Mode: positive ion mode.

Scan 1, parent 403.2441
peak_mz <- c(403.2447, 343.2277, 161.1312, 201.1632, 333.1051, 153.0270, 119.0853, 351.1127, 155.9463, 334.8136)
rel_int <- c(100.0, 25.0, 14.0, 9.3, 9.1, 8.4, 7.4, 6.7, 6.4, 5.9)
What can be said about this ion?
Ion formula C22H36NaO5+; adduct and structure open. This scan alone may not settle the call. tR 7.6 min.

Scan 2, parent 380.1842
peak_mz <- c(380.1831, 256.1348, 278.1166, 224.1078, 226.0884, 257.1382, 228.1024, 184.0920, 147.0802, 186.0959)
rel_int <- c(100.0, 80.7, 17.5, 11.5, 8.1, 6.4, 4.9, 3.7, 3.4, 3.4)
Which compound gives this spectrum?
Ion C21H27NNaO4+, likely [M+Na]+ of C21H27NO4; structure open. Likely class: Quinolines and derivatives. (p = 0.88). tR 7.5 min.
Annotated peaks: 380.1831 precursor | 256.1348 C16H18NO2+ | 228.1024 C14H14NO2+ | 226.0884 C14H12NO2+ | 224.1078 C15H14NO+ | 147.0802 C10H11O+

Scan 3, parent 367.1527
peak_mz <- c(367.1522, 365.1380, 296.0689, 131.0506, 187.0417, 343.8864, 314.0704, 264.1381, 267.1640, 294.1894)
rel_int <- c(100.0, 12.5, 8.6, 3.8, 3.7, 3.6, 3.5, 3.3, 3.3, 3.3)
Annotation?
Best ion formula, uncertain: C20H24NaO5+. This scan alone may not settle the call. tR 7.2 min.

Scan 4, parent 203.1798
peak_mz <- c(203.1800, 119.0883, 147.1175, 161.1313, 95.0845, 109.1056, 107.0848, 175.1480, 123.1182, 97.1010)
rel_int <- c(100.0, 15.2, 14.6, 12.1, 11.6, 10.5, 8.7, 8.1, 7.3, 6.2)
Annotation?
Ion formula C15H23+; adduct and structure open. tR 7.4 min.

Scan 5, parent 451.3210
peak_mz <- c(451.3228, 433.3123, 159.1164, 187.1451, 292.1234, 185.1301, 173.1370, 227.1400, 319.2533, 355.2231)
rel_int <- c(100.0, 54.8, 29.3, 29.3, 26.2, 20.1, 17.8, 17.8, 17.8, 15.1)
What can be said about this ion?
Ion formula C30H43O3+; adduct and structure open. This scan alone may not settle the call. Some main peaks are unassigned, so the spectrum may be mixed. tR 7.3 min.

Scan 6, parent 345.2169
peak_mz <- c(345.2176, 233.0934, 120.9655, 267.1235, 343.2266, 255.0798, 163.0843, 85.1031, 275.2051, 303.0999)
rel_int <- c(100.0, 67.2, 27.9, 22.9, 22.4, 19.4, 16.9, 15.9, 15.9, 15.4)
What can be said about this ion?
Best ion formula, uncertain: C16H35NaO4P+. This scan alone may not settle the call. tR 7.8 min.

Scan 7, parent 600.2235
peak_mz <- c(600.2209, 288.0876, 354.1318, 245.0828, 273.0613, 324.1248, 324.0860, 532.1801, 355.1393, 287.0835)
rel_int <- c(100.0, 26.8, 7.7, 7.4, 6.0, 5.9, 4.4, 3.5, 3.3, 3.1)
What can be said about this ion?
Ion C34H34NO9+, likely [M+H]+ of C34H33NO9; structure open. Likely class: Quinolines and derivatives. This scan alone may not settle the call. (p = 0.91). tR 7.9 min.
Annotated peaks: 600.2209 precursor | 532.1801 C33H26NO6+ (loss of CH8O3) | 355.1393 C17H23O8+ | 324.1248 C19H18NO4+ | 324.0860 C18H14NO5+ | 288.0876 C15H14NO5+ | 273.0613 C11H13O8+ | 245.0828 C14H13O4+
Ranked candidates for C34H33NO9 [M+H]+: C=CC(C)(C)c1c2c(c(O)c3ccc(=O)oc13)C(c1c(OC)cc(O)c3c(=O)c4ccc(O)c(OC)c4[nH]c13)CC(C)(C)O2 (in silico), p=0.13 | not listed, p=0.87

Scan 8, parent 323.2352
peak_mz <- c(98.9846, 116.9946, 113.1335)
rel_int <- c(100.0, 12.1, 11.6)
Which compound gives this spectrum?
Ion C16H36O4P+, likely [M+H]+ of C16H35O4P; structure open. Likely class: Organic phosphoric acids and derivatives. This scan alone may not settle the call. (p = 0.88). tR 7.8 min.
Annotated peaks: 113.1335 C8H17+ | 98.9846 H4O4P+
Ranked candidates for C16H35O4P [M+H]+: Bis(2-ethylhexyl) phosphate, CCCCC(CC)COP(=O)(O)OCC(CC)CCCC, p=0.29 | not listed, p=0.71

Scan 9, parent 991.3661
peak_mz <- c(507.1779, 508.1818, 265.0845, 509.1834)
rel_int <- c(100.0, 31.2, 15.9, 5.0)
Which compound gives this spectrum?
Best ion formula, uncertain: C60H56NaO12+. Likely class: Coumarins and derivatives. (p = 0.70). tR 7.8 min.

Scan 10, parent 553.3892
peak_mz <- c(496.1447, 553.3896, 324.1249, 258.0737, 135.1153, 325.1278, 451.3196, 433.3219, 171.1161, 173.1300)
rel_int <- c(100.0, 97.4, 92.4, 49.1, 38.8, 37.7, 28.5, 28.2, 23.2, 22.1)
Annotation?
Best ion formula, uncertain: C35H53O5+. This scan alone may not settle the call. Some main peaks are unassigned, so the spectrum may be mixed. tR 7.3 min.

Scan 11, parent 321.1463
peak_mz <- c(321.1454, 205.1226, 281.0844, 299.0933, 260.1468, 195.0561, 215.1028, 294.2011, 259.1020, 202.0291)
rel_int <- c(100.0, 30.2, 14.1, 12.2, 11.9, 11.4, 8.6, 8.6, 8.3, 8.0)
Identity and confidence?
Ion formula C19H22NaO3+; adduct and structure open. Another ion of the same compound would help confirm this. tR 7.3 min.

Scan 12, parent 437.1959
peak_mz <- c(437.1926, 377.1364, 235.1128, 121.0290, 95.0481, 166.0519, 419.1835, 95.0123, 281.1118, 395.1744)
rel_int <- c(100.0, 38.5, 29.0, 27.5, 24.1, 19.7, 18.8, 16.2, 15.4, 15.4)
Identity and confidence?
Best ion formula, uncertain: C24H30NaO6+. Another ion of the same compound would help confirm this. (p = 0.51). tR 7.5 min.
Annotated peaks: 437.1926 precursor | 419.1835 C24H28NaO5+ (loss of H2O) | 377.1364 C21H22NaO5+ (loss of C3H8O) | 235.1128 C17H15O+ | 121.0290 C7H5O2+ | 95.0123 C5H3O2+

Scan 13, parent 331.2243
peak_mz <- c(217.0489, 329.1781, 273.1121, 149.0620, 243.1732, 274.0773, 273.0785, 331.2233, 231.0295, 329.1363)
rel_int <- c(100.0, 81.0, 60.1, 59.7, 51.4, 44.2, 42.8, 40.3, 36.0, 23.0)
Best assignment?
Best ion formula, uncertain: C19H32NaO3+. This scan alone may not settle the call. Some main peaks are unassigned, so the spectrum may be mixed. tR 7.5 min.

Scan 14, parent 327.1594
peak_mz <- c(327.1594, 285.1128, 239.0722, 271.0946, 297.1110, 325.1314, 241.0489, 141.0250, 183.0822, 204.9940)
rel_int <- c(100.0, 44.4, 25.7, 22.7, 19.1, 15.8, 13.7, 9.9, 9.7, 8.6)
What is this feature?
Ion C20H23O4+, likely [M+H]+ of C20H22O4; structure open. tR 7.6 min.

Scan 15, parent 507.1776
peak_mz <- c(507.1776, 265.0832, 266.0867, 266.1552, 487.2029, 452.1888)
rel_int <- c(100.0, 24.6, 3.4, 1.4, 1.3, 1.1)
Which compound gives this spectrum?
Best ion formula, uncertain: C30H28NaO6+. (p = 0.64). tR 7.8 min.
Annotated peaks: 507.1776 precursor | 265.0832 C15H14NaO3+

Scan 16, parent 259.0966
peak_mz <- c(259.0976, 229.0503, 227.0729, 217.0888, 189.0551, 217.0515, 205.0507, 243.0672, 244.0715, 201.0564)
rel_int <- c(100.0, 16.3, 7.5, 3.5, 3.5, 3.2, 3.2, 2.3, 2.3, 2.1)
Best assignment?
Ion C15H15O4+, likely [M+H]+ of C15H14O4; structure open. (p = 0.84). tR 7.5 min.
Annotated peaks: 259.0976 precursor | 243.0672 C14H11O4+ (loss of CH4) | 229.0503 C13H9O4+ (loss of C2H6) | 217.0515 C12H9O4+ (loss of C3H6) | 205.0507 C11H9O4+ (loss of C4H6) | 201.0564 C12H9O3+ (loss of C3H6O) | 189.0551 C11H9O3+ (loss of C4H6O)
Ranked candidates for C15H14O4 [M+H]+: Xanthoxyletin, COc1c2c(cc3oc(=O)ccc13)OC(C)(C)C=C2, p=0.24 | 5-Methoxyseselin, COc1cc2c(c3oc(=O)ccc13)C=CC(C)(C)O2, p=0.07 | not listed, p=0.69

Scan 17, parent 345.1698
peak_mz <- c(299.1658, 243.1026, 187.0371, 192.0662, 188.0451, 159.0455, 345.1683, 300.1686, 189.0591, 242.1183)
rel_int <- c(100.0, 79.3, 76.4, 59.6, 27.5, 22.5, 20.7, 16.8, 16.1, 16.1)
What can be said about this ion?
Best ion formula, uncertain: C20H25O5+. This scan alone may not settle the call. Some main peaks are unassigned, so the spectrum may be mixed. tR 7.2 min.

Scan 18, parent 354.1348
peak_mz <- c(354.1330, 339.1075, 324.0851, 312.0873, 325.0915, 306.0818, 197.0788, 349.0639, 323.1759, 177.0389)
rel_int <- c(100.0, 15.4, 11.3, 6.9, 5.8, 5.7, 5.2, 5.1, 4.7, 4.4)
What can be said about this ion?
Best ion formula, uncertain: C20H20NO5+. tR 7.2 min.

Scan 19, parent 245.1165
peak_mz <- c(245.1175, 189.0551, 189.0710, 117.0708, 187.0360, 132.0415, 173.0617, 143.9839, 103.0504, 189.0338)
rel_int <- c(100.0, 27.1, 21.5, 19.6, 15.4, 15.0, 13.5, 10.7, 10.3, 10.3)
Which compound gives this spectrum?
Best ion formula, uncertain: C15H17O3+. tR 7.6 min.

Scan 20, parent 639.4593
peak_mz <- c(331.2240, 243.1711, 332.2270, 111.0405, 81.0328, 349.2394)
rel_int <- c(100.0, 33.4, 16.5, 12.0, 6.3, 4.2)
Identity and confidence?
Best ion formula, uncertain: C38H64NaO6+. (p = 0.51). tR 7.4 min.
Annotated peaks: 349.2394 C21H33O4+ | 331.2240 C19H32NaO3+ | 243.1711 C15H24NaO+ | 111.0405 C4H8NaO2+ | 81.0328 C5H5O+

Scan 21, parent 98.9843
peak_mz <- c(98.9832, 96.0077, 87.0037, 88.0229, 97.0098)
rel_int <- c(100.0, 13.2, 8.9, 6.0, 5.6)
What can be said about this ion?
Best ion formula, uncertain: H4O4P+. Possibly formed in the source. tR 7.8 min.

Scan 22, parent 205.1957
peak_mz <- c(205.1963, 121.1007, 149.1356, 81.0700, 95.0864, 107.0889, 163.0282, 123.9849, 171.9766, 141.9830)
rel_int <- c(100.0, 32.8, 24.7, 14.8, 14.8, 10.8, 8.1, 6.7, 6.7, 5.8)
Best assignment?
Ion formula C15H25+; adduct and structure open. tR 7.6 min.

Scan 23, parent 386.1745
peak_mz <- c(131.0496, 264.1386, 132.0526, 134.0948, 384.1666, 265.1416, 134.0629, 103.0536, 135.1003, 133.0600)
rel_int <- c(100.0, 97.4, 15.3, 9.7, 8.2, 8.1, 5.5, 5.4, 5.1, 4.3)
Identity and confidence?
Ion C25H24NO3+, likely [M+H]+ of C25H23NO3; structure open. (p = 0.81). tR 7.1 min.
Annotated peaks: 264.1386 C18H18NO+ | 131.0496 C9H7O+ | 103.0536 C8H7+

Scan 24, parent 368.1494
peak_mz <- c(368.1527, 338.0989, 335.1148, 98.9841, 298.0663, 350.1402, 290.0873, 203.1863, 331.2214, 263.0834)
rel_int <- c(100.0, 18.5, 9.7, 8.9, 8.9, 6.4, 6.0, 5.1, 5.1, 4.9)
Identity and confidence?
Ion C21H22NO5+, likely [M+H]+ of C21H21NO5; structure open. tR 7.7 min.

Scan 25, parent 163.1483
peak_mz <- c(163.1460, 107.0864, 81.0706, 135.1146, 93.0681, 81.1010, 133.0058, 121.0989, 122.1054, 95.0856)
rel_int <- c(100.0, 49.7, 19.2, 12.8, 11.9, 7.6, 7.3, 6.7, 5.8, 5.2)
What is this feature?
Tentative formulas, best first: C12H19+ (score 0.60, explains 39%). If C12H19+: peaks explained: 107.0864 C8H11+, 95.0856 C7H11+, 81.0706 C6H9+. Mass differences fit C4H8 to 107.0864, C5H8 to 95.0856. tR 7.5 min.

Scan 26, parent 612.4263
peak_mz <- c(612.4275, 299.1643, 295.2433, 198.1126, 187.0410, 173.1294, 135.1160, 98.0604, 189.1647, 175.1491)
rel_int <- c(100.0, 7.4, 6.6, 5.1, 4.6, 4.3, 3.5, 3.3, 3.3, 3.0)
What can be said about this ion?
Best ion formula, uncertain: C37H58NO6+. This scan alone may not settle the call. (p = 0.78). tR 7.3 min.
Annotated peaks: 612.4275 precursor | 299.1643 C19H23O3+ | 295.2433 C22H31+ | 198.1126 C10H16NO3+ | 189.1647 C14H21+ | 187.0410 C11H7O3+ | 175.1491 C13H19+ | 135.1160 C10H15+ | 98.0604 C5H8NO+

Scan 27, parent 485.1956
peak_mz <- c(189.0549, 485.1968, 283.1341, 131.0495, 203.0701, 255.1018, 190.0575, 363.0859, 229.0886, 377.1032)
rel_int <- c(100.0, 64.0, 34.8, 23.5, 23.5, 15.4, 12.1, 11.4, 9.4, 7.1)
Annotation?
Ion C30H29O6+, likely [M+H]+ of C30H28O6; structure open. Likely class: Coumarins and derivatives. (p = 0.74). tR 7.7 min.
Annotated peaks: 485.1968 precursor | 377.1032 C22H17O6+ | 363.0859 C21H15O6+ | 283.1341 C18H19O3+ | 255.1018 C16H15O3+ | 203.0701 C12H11O3+ | 189.0549 C11H9O3+ | 131.0495 C9H7O+
Ranked candidates for C30H28O6 [M+H]+: Thamnosin, COc1cc2oc(=O)ccc2cc1C=CC1(C)CCC(C)=CC1c1cc2ccc(=O)oc2cc1OC, p=0.07 | C=C(C)C1C(c2c(OC)ccc3ccc(=O)oc23)C=C(C)CC1c1c(OC)ccc2ccc(=O)oc12, p=0.04 | COc1ccc2ccc(=O)oc2c1C=CC1(C)CCC(C)=CC1c1c(OC)ccc2ccc(=O)oc12, p=0.04 | not listed, p=0.85

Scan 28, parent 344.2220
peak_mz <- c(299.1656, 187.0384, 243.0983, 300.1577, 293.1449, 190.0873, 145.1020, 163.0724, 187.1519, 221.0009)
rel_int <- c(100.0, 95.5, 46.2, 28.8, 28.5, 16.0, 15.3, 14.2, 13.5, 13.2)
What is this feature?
Best ion formula, uncertain: C21H30NO3+. (p = 0.83). tR 7.3 min.
Annotated peaks: 300.1577 C18H22NO3+ (loss of C3H8) | 299.1656 C19H23O3+ (loss of C2H7N) | 190.0873 C11H12NO2+ | 187.0384 C11H7O3+ | 145.1020 C11H13+

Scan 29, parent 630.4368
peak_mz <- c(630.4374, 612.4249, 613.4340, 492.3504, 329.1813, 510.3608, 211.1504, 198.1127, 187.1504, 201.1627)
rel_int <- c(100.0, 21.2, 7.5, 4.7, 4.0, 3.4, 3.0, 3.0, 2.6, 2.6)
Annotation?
Mass differences fit H2O to 612.4249. tR 7.3 min.

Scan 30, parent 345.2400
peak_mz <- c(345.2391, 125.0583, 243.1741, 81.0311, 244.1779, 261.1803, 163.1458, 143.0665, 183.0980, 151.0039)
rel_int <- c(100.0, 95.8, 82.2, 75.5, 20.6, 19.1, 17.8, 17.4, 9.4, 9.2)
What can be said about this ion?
Ion C20H34NaO3+, likely [M+Na]+ of C20H34O3; structure open. (p = 0.82). tR 7.9 min.
Annotated peaks: 345.2391 precursor | 183.0980 C8H16NaO3+ | 125.0583 C5H10NaO2+ | 81.0311 C3H6NaO+
Ranked candidates for C20H34O3 [M+Na]+: CC(C)CC(=O)OC1CC2(C)OC(C)(C)C1CC1C(C)CCC12, p=0.11 | CC1=CCC2(C)CCC(O)(C(C)C)C2C(OC(=O)CC(C)C)C1, p=0.05 | CCC(C)C(=O)OC(C)(C)C12CC3CC(C1)C(C(C)(C)O)(C3)C2, p=0.04 | not listed, p=0.80

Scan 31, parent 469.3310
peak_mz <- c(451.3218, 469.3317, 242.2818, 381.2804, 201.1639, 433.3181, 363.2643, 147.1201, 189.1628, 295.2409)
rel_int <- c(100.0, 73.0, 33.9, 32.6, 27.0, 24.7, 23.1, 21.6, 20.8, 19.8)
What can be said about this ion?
Ion formula C30H45O4+; adduct and structure open. tR 7.3 min.

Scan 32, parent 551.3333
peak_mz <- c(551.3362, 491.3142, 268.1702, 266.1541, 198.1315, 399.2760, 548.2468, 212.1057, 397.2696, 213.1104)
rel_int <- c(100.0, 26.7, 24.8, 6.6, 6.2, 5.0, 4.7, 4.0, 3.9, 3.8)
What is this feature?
Best ion formula, uncertain: C32H48NaO6+. (p = 0.58). tR 7.6 min.
Annotated peaks: 491.3142 C30H44NaO4+ (loss of C2H4O2) | 397.2696 C24H38NaO3+ | 213.1104 C9H18NaO4+

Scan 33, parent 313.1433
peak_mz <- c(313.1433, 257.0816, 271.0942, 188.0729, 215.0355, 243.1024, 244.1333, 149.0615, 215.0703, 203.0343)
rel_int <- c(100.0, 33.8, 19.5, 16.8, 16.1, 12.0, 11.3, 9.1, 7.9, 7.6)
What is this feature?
Ion C19H21O4+, likely [M+H]+ of C19H20O4; structure open. tR 7.7 min.

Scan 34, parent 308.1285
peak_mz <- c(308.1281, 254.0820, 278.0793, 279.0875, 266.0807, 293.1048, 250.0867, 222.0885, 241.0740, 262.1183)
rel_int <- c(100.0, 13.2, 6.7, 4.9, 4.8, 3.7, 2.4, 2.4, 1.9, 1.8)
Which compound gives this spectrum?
Ion C19H18NO3+, likely [M+H]+ of C19H17NO3; structure open. (p = 0.89). tR 7.6 min.
Annotated peaks: 308.1281 precursor | 278.0793 C17H12NO3+ (loss of C2H6) | 266.0807 C16H12NO3+ (loss of C3H6) | 254.0820 C15H12NO3+ (loss of C4H6) | 250.0867 C16H12NO2+ (loss of C3H6O)
Ranked candidates for C19H17NO3 [M+H]+: C=C(C)C1Cc2c(cc3c(c2O)c(=O)c2ccccc2n3C)O1, p=0.09 | Rutacridone, C=C(C)C1Cc2c(cc(O)c3c(=O)c4ccccc4n(C)c23)O1, p=0.08 | Noracronycine, Cn1c2ccccc2c(=O)c2c(O)cc3c(c21)C=CC(C)(C)O3, p=0.04 | C=C(C)C1Cc2c(cc(OC)c3c(=O)c4ccccc4[nH]c23)O1, p=0.03 | 5-hydroxy-2,2,11-trimethylpyrano[3,2-b]acridin-6-one, Cn1c2ccccc2c(=O)c2c(O)c3c(cc21)OC(C)(C)C=C3 (in silico), p=0.03 | not listed, p=0.73

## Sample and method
Sample origin: Citrus sinensis
Instrument: maXis 4G
Preparation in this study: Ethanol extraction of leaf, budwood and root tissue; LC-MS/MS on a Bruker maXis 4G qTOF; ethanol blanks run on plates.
Strain: Valencia scion
Material: Roots
Health: Sick
Extract: ethanol
Genotype: rootstock Swingle
Disease rating: 3
Setting: orchard grove
Dataset: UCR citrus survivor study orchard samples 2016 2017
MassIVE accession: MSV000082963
